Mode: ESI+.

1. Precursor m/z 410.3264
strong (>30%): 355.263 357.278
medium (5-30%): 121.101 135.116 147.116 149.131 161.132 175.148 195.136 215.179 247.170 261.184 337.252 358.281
[M+NH4]+ of C24H40O4; probably Deoxycholic acid, CC(CCC(=O)O)C1CCC2C3CCC4CC(O)CCC4(C)C3CC(O)C12C or a near isomer. (p = 0.89). Eluted at 5.9 min.
Candidates for C24H40O4 [M+NH4]+, with the chance of each: Deoxycholic acid, CC(CCC(=O)O)C1CCC2C3CCC4CC(O)CCC4(C)C3CC(O)C12C: 15%; Hyodeoxycholic acid, CC(CCC(=O)O)C1CCC2C3CC(O)C4CC(O)CCC4(C)C3CCC12C: 11%; ChenoDeoxyCholic acid, CC(CCC(=O)O)C1CCC2C3C(O)CC4CC(O)CCC4(C)C3CCC12C: 7%; CC1CCC2(C)C(C1)CC(O)C1C3CCC(C(C)CCC(=O)O)C3C(O)CC12: 6%; CC(CCC(=O)O)C1CCC2C3CCC4CC(O)CCC4(C)C3C(O)CC12C: 4%; other: 57%
Fragment ions: 121.101 C9H13+; 135.116 C10H15+; 147.116 C11H15+; 161.132 C12H17+; 175.148 C13H19+; 195.136 C12H19O2+; 215.179 C16H23+; 357.278 C24H37O2+

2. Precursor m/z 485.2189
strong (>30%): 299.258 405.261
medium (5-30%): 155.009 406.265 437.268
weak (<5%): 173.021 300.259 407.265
Ion formula probably C22H38NaO8S+. (p = 0.73). Eluted at 6.0 min.
Fragment ions: 299.258 C18H35O3+; 405.261 C22H38NaO5+

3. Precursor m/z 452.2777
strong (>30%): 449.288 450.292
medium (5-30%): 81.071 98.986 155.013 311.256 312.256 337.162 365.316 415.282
Composition C21H43NO7P+; not identified further. This scan alone may not settle the call. Much of the strong signal is not assigned to this ion. Eluted at 6.1 min.

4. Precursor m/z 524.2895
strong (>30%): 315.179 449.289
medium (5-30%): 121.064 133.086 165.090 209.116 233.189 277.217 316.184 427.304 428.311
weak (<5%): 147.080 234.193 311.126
Likely formula C24H42O9S ([M+NH4]+, ion C24H46NO9S+). Much of the strong signal is not assigned to this ion. Eluted at 6.1 min.

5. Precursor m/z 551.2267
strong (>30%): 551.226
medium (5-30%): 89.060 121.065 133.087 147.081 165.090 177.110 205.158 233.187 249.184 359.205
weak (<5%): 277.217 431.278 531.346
Low-mass fragments fit 121.065 C8H9O+, 89.060 C4H9O2+. Often a marker: 89.060 (polyethylene glycol unit); isomers are possible. No confident formula. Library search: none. Eluted at 6.1 min.

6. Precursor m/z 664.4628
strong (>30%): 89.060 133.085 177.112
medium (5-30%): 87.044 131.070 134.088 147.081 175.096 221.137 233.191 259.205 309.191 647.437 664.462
Ion formula probably C34H66NO11+. (p = 0.69). Eluted at 6.1 min.
Candidates for C34H62O11 [M+NH4]+, with the chance of each: Oxtoxynol-10, CC(C)(C)CC(C)(C)c1ccc(OCCOCCOCCOCCOCCOCCOCCOCCOCCOCCO)cc1: 35%; CCCCCCCCc1ccc(OCCOCCOCCOCCOCCOCCOCCOCCOCCOCCO)cc1: 8%; CCCCCCCCc1ccccc1OCCOCCOCCOCCOCCOCCOCCOCCOCCOCCO: 6%; CC(C)(C)c1ccc(OCCOCCOCCOCCOCCOCCOCCOCCOCCOCCO)c(C(C)(C)C)c1: 6%; CCCCCC(C)(C)c1ccc(OCCOCCOCCOCCOCCOCCOCCOCCOCCOCCO)cc1: 5%; other: 40%
Fragment ions: 87.044 C4H7O2+; 89.060 C4H9O2+; 131.070 C6H11O3+; 133.085 C6H13O3+; 175.096 C8H15O4+; 177.112 C8H17O4+; 221.137 C10H21O5+; 259.205 C18H27O+; 309.191 C14H29O7+; 647.437 C34H63O11+; 664.462 C34H66NO11+ (precursor)

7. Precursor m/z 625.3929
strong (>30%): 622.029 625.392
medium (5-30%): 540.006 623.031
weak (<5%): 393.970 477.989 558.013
Ion formula probably C32H58NaO10+. Another ion of the same compound would help confirm this. Eluted at 6.1 min.

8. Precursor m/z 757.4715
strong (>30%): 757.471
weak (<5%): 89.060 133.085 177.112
Likely formula C38H70O13 ([M+Na]+, ion C38H70NaO13+). Another ion of the same compound would help confirm this. (p = 0.86). Eluted at 6.1 min.
Fragment ions: 133.085 C6H13O3+; 177.112 C8H17O4+; 757.471 C38H70NaO13+ (precursor)

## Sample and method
Species: Homo sapiens
Acquired on: maXis
Preparation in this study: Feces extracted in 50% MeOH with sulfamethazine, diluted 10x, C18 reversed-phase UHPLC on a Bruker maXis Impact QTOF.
Treatment: with buffer
Extract: 50% methanol
Material: feces
Method: C18 RP-UHPLC, Bruker maXis Impact
Clinical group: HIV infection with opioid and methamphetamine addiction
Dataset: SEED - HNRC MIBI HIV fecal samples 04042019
